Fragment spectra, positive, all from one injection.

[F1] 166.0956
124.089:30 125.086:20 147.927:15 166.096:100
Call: Tentative composition C8H12N3O+. A better scan would help confirm this. Elutes at 8.9 min.

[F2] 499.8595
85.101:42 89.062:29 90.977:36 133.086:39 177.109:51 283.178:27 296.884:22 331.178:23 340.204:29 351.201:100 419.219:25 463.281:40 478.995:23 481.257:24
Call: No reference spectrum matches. No formula scored well. Small ions: 89.062 C4H9O2+, 85.101 C6H13+. Often a marker: 89.062 (polyethylene glycol unit); isomers are possible. Elutes at 8.8 min.

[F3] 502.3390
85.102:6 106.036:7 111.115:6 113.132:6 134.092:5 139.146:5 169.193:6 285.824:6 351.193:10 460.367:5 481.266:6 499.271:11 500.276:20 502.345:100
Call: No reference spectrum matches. No formula scored well. Small ions: 113.132 C8H17+, 111.115 C8H15+, 85.102 C6H13+. Elutes at 8.8 min.

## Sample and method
Source: Homo sapiens
MS platform: maXis
This injection: extract: ethanol-water 1:1; material: facial skin swab; clinical group: healthy; method: C18 reverse phase, ESI positive, maXis
Title: Shiseido skin samples
